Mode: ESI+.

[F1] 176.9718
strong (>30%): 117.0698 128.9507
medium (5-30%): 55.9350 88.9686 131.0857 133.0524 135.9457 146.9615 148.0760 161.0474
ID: Probably not a sample metabolite as such: iron adduct ion, FeC3H7NO4+. Confidence 0.75. Eluted at 186 s.

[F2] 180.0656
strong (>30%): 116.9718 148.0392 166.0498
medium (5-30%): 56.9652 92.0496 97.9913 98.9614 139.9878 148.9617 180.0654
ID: Precursor loses CH4O to 148.0392. Small ions: 92.0496 C6H6N+. No confident formula. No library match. Eluted at 186 s.

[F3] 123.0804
strong (>30%): 67.0545 [C5H7+] 79.0179 [C5H3O+] 95.0490 [C6H7O+] 95.0856 [C7H11+] 123.0803 [precursor]
medium (5-30%): 81.0336 [C5H5O+] 81.0700 [C6H9+] 97.0075 100.0243 118.0350
ID: C8H11O+; most likely C8H10O as [M+H]+. No structure assigned. Confidence 0.83. Eluted at 186 s.

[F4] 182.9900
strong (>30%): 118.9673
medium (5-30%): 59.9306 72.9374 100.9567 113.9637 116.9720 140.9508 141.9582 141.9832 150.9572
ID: Likely inorganic or metal-containing ion. Confidence 0.80. Eluted at 187 s.

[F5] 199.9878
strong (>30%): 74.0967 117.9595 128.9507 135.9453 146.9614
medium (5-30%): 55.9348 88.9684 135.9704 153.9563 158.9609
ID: Likely inorganic or metal-containing ion. Confidence 0.80. Eluted at 190 s.

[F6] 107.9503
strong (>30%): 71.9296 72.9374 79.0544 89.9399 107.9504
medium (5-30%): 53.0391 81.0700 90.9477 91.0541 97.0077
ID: Probably not a sample metabolite as such: iron adduct ion, FeH4O3+. Confidence 0.97. Eluted at 191 s.

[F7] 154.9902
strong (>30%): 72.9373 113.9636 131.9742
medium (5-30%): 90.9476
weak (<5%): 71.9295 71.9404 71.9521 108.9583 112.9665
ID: Likely inorganic or metal-containing ion. Confidence 0.80. Eluted at 193 s.

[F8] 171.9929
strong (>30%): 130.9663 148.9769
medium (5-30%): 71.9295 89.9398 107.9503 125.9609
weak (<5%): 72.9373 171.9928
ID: Likely inorganic or metal-containing ion. Confidence 0.80. Eluted at 193 s.

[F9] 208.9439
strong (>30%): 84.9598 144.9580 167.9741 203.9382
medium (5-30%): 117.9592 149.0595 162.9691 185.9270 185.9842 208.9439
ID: Likely inorganic or metal-containing ion. Confidence 0.80. Eluted at 195 s.

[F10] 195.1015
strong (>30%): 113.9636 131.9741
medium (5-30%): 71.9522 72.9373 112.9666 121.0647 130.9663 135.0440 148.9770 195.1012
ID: Tentative composition C11H15O3+. Much of the strong signal is not assigned to this ion. Eluted at 198 s.

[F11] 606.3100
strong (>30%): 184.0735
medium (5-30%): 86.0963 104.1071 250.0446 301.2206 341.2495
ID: Small ions: 104.1071 C5H14NO+, 86.0963 C5H12N+. Possible markers: 104.1071 (choline). Tentative formulas, best first: C32H48NO8S+ (100% of fragment height). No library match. Eluted at 199 s.

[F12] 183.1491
strong (>30%): 72.0810 [C4H10N+] 118.9672
medium (5-30%): 57.0703 [C4H9+] 72.9372 113.9636 141.9831 150.9568 156.1382 [C9H18NO+]
weak (<5%): 86.0964 [C5H12N+] 124.9996
ID: Tentative composition C10H19N2O+. Confidence 0.85. Eluted at 201 s.

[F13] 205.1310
strong (>30%): 178.1199 [C9H17NNaO+] 205.1325 [precursor]
medium (5-30%): 107.0491 [C7H7O+] 131.0492 131.0853 [C10H11+] 145.1014 159.0797 161.0598 163.9400 187.1109
ID: Tentative composition C10H18N2NaO+. A better scan would help confirm this. Confidence 0.72. Eluted at 201 s.

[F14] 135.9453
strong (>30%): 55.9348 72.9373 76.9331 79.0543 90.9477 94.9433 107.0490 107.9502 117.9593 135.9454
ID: Likely inorganic or metal-containing ion. Confidence 0.80. Eluted at 201 s.

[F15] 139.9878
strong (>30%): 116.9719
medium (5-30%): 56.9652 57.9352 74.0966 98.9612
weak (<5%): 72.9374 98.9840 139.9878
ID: Likely inorganic or metal-containing ion. Confidence 0.80. Eluted at 202 s.

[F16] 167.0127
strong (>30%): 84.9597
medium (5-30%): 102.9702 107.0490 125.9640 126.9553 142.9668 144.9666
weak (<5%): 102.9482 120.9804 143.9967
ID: Likely inorganic or metal-containing ion. Confidence 0.80. Eluted at 202 s.

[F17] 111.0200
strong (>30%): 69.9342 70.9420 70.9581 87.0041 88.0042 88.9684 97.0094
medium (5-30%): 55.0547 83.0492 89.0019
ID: No confident formula. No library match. Eluted at 204 s.

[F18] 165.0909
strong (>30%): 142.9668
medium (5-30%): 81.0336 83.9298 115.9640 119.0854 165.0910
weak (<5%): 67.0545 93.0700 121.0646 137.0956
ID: Composition C10H13O2+; not identified further. Much of the strong signal is not assigned to this ion. Eluted at 208 s.

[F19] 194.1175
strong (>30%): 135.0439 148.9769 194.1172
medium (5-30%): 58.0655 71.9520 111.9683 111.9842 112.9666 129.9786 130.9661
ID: Tentatively (4-carboxyphenyl)methyl-trimethylazanium, C[N+](C)(C)Cc1ccc(C(=O)O)cc1 (C11H16NO2, [M]+). Eluted at 209 s.

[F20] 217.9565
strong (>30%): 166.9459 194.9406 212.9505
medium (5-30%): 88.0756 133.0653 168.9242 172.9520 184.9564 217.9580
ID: Likely inorganic or metal-containing ion. Confidence 0.80. Eluted at 210 s.

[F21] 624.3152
strong (>30%): 104.1069 [C5H14NO+] 184.0732 [C5H15NO4P+]
medium (5-30%): 86.0965 [C5H12N+] 124.9994 [C2H6O4P+]
weak (<5%): 60.0813 [C3H10N+] 185.0768 478.3468
ID: Tentative composition C28H51NO12P+. Confidence 0.67. Eluted at 211 s.

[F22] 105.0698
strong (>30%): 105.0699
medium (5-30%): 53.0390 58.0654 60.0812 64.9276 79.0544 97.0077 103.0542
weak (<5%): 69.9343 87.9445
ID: Composition C8H9+; not identified further. Eluted at 212 s.

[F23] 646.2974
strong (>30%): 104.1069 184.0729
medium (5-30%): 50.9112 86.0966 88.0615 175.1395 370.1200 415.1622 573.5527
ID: Small ions: 104.1069 C5H14NO+, 86.0966 C5H12N+. Possible markers: 104.1069 (choline). No confident formula. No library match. Eluted at 213 s.

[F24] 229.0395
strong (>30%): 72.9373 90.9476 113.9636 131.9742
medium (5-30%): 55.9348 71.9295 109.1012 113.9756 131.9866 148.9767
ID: Likely inorganic or metal-containing ion. Confidence 0.80. Eluted at 213 s.

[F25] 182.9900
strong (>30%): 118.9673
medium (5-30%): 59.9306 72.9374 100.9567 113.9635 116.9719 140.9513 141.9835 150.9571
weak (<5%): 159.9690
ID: Likely inorganic or metal-containing ion. Confidence 0.80. Eluted at 218 s.

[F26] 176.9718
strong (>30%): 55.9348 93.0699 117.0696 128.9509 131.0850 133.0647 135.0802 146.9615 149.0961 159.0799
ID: Likely inorganic or metal-containing ion. A better scan would help confirm this. Confidence 0.78. Eluted at 219 s.

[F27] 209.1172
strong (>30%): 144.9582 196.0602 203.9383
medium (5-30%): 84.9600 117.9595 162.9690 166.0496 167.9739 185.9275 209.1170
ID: Composition C12H17O3+; not identified further. A better scan would help confirm this. Much of the strong signal is not assigned to this ion. Eluted at 219 s.

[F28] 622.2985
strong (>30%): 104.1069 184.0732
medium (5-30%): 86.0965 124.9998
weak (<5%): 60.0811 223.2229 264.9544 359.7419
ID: Tentative formulas, best first: C33H45NNaO9+ (83% of fragment height); C30H49KNO10+ (83% of fragment height). If right, neutral C33H45NO9, [M+Na]+. Assuming C33H45NNaO9+: fragments: 184.0732 C10H11NNaO+, 104.1069 C5H14NO+, 86.0965 C5H12N+. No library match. Eluted at 223 s.

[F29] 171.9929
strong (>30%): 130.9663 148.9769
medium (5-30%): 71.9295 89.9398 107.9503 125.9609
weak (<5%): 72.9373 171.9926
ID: Likely inorganic or metal-containing ion. Confidence 0.80. Eluted at 224 s.

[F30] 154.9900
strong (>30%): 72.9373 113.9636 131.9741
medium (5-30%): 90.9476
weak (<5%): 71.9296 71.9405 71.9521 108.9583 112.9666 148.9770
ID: Likely inorganic or metal-containing ion. Confidence 0.80. Eluted at 225 s.

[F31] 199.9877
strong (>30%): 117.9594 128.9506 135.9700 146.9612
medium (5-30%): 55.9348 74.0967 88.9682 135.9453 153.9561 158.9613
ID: Likely inorganic or metal-containing ion. Confidence 0.80. Eluted at 226 s.

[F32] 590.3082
strong (>30%): 104.1070 [C5H14NO+] 184.0732 [C5H15NO4P+]
medium (5-30%): 86.0964 [C5H12N+] 124.9997 [C2H6O4P+]
weak (<5%): 60.0811
ID: Tentative composition C28H49NO10P+. Confidence 0.75. Eluted at 227 s.

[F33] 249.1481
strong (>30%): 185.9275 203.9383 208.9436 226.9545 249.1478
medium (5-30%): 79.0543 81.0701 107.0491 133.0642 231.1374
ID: Tentative composition C15H21O3+. A better scan would help confirm this. Much of the strong signal is not assigned to this ion. Eluted at 228 s.

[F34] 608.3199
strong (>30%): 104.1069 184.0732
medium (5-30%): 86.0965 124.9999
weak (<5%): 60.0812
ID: Small ions: 104.1069 C5H14NO+, 86.0965 C5H12N+. Possible markers: 104.1069 (choline). Tentative formulas, best first: C28H51NO11P+ (96% of fragment height). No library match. Eluted at 230 s.

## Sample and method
Species: Mus musculus
Mass spectrometer: Q Exactive
Sample metadata: sex: female; extract: methanol-water (1:1); method: C18 reverse phase, positive ESI, Q Exactive
Dataset: ABX 3D Mouse Plates 17-21
MassIVE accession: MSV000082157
